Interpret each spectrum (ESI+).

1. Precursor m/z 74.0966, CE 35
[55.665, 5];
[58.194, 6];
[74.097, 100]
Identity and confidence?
Ion formula probably C4H12N+. A better scan would help confirm this. Retention 3.9 min.

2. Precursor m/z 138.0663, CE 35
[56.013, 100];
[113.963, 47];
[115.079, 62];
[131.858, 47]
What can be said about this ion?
Likely formula C6H7N3O ([M+H]+, ion C6H8N3O+). Much of the strong signal is not assigned to this ion. Retention 3.9 min.

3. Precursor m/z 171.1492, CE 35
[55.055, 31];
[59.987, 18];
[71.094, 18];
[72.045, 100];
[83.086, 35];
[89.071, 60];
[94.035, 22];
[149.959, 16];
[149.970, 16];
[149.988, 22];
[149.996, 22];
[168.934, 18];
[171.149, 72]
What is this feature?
[M+H]+ of C9H18N2O; best candidate, uncertain: 3-Cyclohexyl-1,1-dimethylurea, CN(C)C(=O)NC1CCCCC1. A better scan would help confirm this. Retention 3.9 min.
Structure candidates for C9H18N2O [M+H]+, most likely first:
3-Cyclohexyl-1,1-dimethylurea, CN(C)C(=O)NC1CCCCC1 (0.56)
N,N,4,4,6-pentamethyl-5,6-dihydro-1,3-oxazin-2-amine, CC1CC(C)(C)N=C(N(C)C)O1 (0.04)
something else (0.40)
Peaks:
171.149: precursor
89.071: C3H9N2O+ loss of C6H10
83.086: C6H11+ loss of C3H8N2O
72.045: C3H6NO+ loss of C6H13N
55.055: C4H7+

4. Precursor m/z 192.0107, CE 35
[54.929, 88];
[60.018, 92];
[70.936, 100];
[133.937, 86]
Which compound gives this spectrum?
Reads as inorganic or metal-containing ion. Retention 4.0 min.

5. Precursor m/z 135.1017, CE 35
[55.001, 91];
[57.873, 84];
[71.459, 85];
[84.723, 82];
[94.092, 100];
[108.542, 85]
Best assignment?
Ion formula C6H15O3+; adduct and structure open. A better scan would help confirm this. Much of the strong signal is not assigned to this ion. Retention 4.0 min.

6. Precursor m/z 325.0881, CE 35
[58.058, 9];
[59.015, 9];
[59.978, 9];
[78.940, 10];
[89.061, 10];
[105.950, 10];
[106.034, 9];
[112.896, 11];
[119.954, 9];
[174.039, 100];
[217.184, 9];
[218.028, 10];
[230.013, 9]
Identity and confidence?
[2M+Na]+ of C5H5N5O, probably guanine, Nc1nc(O)c2[nH]cnc2n1. Another ion of the same compound would help confirm this. Retention 4.0 min.
Peaks:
174.039: C5H5N5NaO+

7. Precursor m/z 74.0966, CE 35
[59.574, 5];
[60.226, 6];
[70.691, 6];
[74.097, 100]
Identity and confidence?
Ion formula probably C4H12N+. A better scan would help confirm this. Retention 4.0 min.

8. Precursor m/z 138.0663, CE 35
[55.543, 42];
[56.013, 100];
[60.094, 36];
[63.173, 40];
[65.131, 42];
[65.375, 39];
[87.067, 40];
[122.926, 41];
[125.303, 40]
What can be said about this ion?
Ion formula C6H8N3O+; adduct and structure open. Much of the strong signal is not assigned to this ion. Retention 4.0 min.

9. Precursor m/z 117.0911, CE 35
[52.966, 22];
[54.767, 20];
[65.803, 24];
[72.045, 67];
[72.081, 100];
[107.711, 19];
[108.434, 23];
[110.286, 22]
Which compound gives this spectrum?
Ion formula probably C6H13O2+. Much of the strong signal is not assigned to this ion. Retention 4.0 min.

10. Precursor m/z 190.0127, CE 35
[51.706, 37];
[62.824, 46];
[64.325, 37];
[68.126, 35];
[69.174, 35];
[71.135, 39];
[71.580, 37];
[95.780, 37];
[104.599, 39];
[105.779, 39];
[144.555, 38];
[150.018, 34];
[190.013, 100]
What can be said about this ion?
Ion formula C5H5KN5O+; adduct and structure open. Another ion of the same compound would help confirm this. Much of the strong signal is not assigned to this ion. Retention 4.0 min.

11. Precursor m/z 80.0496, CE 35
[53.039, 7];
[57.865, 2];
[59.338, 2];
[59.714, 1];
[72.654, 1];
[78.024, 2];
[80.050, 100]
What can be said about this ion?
Ion formula C5H6N+; adduct and structure open. A better scan would help confirm this. Retention 4.0 min.

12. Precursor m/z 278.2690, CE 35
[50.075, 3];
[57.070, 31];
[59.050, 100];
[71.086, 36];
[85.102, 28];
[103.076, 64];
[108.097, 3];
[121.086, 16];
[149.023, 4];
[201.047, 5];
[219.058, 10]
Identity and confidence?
Tentatively 1-[2-(2-methoxyethoxy)ethoxy]decane, CCCCCCCCCCOCCOCCOC or a related isomer (C15H32O3, [M+NH4]+). Retention 4.0 min.
Structure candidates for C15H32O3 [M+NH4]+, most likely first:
1-[2-(2-methoxyethoxy)ethoxy]decane, CCCCCCCCCCOCCOCCOC (0.52)
2-(1-decoxypropan-2-yloxy)ethanol, CCCCCCCCCCOCC(C)OCCO (0.04)
something else (0.44)
Peaks:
121.086: C5H13O3+
103.076: C5H11O2+
85.102: C6H13+
71.086: C5H11+
59.050: C3H7O+
57.070: C4H9+

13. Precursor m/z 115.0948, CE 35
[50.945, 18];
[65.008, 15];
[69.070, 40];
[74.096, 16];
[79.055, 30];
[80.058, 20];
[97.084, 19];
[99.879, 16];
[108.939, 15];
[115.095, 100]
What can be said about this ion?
Ion formula C6H12NO+; adduct and structure open. The selected precursor is its M+1 isotope peak. The spectrum may be mixed. Retention 4.0 min.

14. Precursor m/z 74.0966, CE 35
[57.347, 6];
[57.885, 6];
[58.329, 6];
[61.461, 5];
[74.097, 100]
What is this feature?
Ion formula probably C4H12N+. A better scan would help confirm this. Retention 4.1 min.

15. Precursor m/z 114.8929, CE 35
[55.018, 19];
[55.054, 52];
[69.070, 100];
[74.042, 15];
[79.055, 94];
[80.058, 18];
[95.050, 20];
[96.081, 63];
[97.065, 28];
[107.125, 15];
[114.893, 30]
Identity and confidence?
Formula: undetermined. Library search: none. Retention 4.1 min.

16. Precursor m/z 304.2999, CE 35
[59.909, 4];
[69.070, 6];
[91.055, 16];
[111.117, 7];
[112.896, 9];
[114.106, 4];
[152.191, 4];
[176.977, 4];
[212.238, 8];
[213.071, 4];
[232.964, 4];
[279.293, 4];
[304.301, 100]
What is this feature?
Ion formula probably C21H38N+. A better scan would help confirm this. The spectrum may be mixed. Retention 4.1 min.
Peaks:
304.301: precursor
212.238: C14H30N+ loss of C7H8
111.117: C8H15+
91.055: C7H7+
69.070: C5H9+

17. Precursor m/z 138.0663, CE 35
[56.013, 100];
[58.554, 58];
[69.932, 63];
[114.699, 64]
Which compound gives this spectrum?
Likely formula C6H7N3O ([M+H]+, ion C6H8N3O+). Much of the strong signal is not assigned to this ion. Retention 4.1 min.

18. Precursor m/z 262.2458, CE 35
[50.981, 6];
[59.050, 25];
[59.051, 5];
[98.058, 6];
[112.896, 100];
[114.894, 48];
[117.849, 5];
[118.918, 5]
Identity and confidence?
Ion formula C15H33O3+; adduct and structure open. The selected precursor is its M+1 isotope peak. The spectrum may be mixed. Retention 4.1 min.

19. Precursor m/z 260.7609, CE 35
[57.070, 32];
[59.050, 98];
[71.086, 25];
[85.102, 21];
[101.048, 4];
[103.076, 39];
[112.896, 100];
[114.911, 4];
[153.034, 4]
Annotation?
Formula: undetermined. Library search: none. The spectrum may be mixed. Retention 4.1 min.

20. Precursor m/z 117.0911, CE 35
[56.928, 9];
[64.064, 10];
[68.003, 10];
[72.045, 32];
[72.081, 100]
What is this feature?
Ion formula probably C6H13O2+. May be an in-source fragment. Much of the strong signal is not assigned to this ion. Retention 4.1 min.

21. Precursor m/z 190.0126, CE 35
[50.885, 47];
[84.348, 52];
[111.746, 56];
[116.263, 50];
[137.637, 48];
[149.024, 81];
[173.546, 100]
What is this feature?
Ion formula C5H5KN5O+; adduct and structure open. Another ion of the same compound would help confirm this. Much of the strong signal is not assigned to this ion. Retention 4.1 min.

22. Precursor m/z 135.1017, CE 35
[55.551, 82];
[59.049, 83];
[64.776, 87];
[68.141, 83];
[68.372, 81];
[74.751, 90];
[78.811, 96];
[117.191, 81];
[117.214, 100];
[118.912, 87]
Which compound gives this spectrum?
Ion formula C6H15O3+; adduct and structure open. A better scan would help confirm this. Much of the strong signal is not assigned to this ion. Retention 4.1 min.

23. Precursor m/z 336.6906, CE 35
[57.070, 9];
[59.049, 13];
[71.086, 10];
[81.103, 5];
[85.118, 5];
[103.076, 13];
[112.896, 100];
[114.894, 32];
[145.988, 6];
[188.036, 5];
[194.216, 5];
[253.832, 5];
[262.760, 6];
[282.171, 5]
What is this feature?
Reads as inorganic or metal-containing ion. Retention 4.1 min.

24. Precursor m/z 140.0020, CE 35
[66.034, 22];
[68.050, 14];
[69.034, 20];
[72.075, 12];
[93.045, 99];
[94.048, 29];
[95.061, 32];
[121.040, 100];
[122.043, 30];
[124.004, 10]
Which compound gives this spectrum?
Formula: undetermined. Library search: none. Retention 4.1 min.

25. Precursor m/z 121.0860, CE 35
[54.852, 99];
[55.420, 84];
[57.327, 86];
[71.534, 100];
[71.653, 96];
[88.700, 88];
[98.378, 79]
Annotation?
Ion formula probably C5H13O3+. A better scan would help confirm this. Much of the strong signal is not assigned to this ion. Retention 4.1 min.

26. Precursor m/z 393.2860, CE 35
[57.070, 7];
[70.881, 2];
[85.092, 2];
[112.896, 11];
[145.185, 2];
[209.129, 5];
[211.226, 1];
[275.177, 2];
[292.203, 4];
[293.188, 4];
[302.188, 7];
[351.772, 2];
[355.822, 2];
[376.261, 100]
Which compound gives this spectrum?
Tentatively CC(C)(C)C(=O)Nc1cc(NC(=O)C(C)(C)C)cc(NC(=O)C(C)(C)C)c1 or a related isomer (C21H33N3O3, [M+NH4]+). Likely class: Benzene and substituted derivatives. Retention 4.2 min.
Structure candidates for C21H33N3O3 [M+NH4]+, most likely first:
CC(C)(C)C(=O)Nc1cc(NC(=O)C(C)(C)C)cc(NC(=O)C(C)(C)C)c1 (0.36)
something else (0.64)
Peaks:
376.261: C21H34N3O3+ loss of NH3
209.129: C11H17N2O2+
57.070: C4H9+

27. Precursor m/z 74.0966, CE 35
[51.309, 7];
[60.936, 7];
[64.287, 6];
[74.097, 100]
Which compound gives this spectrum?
Ion formula probably C4H12N+. A better scan would help confirm this. Retention 4.2 min.

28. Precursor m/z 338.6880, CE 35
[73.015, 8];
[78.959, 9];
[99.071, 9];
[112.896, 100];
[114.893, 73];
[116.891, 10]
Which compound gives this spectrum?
Reads as inorganic or metal-containing ion. A better scan would help confirm this. Retention 4.2 min.

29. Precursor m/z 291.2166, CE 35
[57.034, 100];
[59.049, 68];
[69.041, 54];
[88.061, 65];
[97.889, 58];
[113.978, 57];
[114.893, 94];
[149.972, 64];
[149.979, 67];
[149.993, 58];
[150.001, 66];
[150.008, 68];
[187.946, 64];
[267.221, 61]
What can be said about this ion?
Ion formula probably C15H31O5+. A better scan would help confirm this. Much of the strong signal is not assigned to this ion. Retention 4.2 min.

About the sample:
Organism: Vibrio cholerae
Instrument: Thermo Fusion Orbitrap
Study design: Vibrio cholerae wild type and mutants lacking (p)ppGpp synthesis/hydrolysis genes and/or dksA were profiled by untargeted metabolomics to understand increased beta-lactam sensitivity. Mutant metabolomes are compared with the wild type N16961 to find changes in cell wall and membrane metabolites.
Strain: N16961 background
Material: bacterial cells
Method: hilic pos
This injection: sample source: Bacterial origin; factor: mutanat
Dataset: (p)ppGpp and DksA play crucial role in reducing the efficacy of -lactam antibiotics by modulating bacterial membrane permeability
